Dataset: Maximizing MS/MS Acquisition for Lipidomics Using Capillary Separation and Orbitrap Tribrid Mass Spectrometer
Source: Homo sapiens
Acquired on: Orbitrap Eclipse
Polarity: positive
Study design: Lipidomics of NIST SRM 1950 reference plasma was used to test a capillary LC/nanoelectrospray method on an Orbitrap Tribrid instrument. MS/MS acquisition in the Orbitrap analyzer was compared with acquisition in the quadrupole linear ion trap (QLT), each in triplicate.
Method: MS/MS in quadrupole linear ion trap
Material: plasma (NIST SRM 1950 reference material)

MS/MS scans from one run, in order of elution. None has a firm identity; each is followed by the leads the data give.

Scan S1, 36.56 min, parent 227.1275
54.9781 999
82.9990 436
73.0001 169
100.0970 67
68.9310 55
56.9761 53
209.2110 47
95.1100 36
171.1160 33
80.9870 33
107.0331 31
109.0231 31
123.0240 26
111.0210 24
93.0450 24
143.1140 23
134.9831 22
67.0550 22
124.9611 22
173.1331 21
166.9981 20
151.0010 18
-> The ion is C12H19O4+. This scan alone may not settle the call. Much of the strong signal is not assigned to this ion.

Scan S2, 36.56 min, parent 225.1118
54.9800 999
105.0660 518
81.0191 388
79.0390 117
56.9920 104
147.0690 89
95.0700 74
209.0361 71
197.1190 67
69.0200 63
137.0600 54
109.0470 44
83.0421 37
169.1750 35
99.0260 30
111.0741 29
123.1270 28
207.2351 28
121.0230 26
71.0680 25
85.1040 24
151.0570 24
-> The ion is C12H17O4+. This scan alone may not settle the call.

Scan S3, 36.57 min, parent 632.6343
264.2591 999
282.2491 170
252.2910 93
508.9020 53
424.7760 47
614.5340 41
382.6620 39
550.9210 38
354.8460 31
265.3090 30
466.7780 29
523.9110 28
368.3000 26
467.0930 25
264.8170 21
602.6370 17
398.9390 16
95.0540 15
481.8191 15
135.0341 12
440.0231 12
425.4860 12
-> The ion is C42H82NO2+. This scan alone may not settle the call. Much of the strong signal is not assigned to this ion.

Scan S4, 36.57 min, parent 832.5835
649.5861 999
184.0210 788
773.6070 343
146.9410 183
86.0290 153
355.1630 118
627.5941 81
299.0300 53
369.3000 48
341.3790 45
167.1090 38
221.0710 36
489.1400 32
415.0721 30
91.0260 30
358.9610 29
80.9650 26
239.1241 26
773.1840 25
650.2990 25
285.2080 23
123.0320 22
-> Likely formula C46H84NO8P ([M+Na]+, ion C46H84NNaO8P+). This scan alone may not settle the call. Estimated probability 0.90.
Annotated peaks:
  184.0210: C5H7NNaO5+
  355.1630: C16H29NaO5P+
  369.3000: C22H41O4+

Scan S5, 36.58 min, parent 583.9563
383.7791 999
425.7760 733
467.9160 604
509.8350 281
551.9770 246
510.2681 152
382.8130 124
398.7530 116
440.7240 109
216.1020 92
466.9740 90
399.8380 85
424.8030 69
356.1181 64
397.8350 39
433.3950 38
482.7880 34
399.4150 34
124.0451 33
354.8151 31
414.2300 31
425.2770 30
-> Likely inorganic or metal-containing ion. Estimated probability 0.65.

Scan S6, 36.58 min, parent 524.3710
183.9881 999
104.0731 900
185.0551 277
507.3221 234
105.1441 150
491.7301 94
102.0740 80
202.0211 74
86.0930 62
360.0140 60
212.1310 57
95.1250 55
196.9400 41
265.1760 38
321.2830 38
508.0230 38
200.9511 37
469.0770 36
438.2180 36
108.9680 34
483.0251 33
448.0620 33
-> Best ion formula, uncertain: C26H55NO7P+. Much of the strong signal is not assigned to this ion.

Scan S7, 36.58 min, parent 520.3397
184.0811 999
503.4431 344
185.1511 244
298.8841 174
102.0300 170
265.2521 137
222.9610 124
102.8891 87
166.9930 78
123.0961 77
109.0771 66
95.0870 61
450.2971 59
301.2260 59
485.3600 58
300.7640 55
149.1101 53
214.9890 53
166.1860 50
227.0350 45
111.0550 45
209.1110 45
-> Best ion formula, uncertain: C26H51NO7P+.

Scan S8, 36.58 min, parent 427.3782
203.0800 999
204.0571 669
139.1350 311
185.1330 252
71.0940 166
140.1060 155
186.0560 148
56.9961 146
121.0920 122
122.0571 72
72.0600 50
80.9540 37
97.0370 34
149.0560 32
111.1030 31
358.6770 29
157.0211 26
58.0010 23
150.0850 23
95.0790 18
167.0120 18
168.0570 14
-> Best ion formula, uncertain: C26H51O4+. This scan alone may not settle the call. Much of the strong signal is not assigned to this ion.

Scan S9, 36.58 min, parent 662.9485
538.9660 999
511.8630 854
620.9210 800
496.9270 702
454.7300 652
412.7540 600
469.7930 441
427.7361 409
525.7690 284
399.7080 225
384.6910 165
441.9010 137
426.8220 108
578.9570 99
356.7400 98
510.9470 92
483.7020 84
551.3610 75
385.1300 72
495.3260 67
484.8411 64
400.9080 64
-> Likely inorganic or metal-containing ion. Estimated probability 0.65.

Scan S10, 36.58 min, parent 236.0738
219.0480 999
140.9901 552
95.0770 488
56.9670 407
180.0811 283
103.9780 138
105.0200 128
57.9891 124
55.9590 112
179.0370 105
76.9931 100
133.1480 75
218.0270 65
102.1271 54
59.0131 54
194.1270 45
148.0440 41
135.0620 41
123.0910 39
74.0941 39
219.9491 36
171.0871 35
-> Unknown.

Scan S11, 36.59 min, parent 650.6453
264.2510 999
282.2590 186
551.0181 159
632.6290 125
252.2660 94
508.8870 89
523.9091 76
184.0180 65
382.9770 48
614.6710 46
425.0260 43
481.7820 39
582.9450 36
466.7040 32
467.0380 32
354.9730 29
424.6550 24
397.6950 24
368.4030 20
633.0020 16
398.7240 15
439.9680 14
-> Best ion formula, uncertain: C42H84NO3+. Much of the strong signal is not assigned to this ion.

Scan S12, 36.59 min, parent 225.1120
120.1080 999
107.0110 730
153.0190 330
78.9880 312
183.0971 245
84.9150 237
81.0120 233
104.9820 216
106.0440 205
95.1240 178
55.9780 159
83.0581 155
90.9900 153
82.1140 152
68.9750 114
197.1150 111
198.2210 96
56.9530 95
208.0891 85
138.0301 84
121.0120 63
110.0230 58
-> The ion is C12H17O4+. This scan alone may not settle the call. Much of the strong signal is not assigned to this ion.

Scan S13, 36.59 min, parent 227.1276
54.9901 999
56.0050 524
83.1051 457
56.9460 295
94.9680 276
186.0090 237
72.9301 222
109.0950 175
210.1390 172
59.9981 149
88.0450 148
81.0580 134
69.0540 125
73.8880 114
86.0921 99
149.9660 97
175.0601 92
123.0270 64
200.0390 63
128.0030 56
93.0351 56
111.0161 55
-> The ion is C12H19O4+. This scan alone may not settle the call. Much of the strong signal is not assigned to this ion.

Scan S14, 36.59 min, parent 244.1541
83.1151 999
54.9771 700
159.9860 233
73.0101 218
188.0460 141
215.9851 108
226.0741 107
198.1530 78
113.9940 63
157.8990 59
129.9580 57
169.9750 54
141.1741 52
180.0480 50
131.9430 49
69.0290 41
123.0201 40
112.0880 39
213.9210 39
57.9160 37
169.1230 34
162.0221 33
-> Best ion formula, uncertain: C12H22NO4+. Much of the strong signal is not assigned to this ion.

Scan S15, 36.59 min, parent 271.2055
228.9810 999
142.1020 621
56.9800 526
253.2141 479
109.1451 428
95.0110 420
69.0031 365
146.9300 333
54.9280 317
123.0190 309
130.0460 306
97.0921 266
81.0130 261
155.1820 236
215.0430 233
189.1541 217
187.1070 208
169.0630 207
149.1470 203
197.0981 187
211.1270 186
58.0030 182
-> Unknown.
